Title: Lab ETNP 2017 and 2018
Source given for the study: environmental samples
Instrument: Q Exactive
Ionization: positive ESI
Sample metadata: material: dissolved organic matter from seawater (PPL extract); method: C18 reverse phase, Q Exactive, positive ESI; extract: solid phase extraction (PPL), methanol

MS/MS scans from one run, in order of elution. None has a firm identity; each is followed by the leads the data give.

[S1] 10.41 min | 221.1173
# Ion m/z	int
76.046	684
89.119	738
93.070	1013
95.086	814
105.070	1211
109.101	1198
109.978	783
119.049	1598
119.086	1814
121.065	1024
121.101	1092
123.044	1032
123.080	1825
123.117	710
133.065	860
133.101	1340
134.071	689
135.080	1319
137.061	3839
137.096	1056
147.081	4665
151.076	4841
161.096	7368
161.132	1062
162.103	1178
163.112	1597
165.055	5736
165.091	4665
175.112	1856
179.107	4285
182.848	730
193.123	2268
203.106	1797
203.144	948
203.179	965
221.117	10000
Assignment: The ion is C13H17O3+. A better scan would help confirm this.
Annotated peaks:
93.070: C7H9+
95.086: C7H11+
105.070: C8H9+
109.101: C8H13+
119.049: C8H7O+
119.086: C9H11+
121.065: C8H9O+
121.101: C9H13+
123.044: C7H7O2+
123.080: C8H11O+
123.117: C9H15+
133.065: C9H9O+
133.101: C10H13+
135.080: C9H11O+
137.061: C8H9O2+
137.096: C9H13O+
147.081: C10H11O+
151.076: C9H11O2+
161.096: C11H13O+
162.103: C11H14O+•
163.112: C11H15O+
165.055: C9H9O3+
165.091: C10H13O2+
175.112: C12H15O+
179.107: C11H15O2+
193.123: C12H17O2+
203.106: C13H15O2+
221.117: precursor

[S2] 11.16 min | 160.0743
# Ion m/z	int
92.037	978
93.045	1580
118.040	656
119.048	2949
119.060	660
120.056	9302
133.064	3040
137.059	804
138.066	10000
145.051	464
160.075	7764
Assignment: Neutral losses: HCN to 133.064. By mass alone: 120.056 C6H6N3+, 119.060 C7H7N2+, 118.040 C6H4N3+, 93.045 C5H5N2+.

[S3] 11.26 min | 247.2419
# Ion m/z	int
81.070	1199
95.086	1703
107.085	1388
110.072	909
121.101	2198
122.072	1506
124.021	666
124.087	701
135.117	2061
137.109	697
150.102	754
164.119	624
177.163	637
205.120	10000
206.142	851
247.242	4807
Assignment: The ion is C18H31+. Possibly formed in the source.
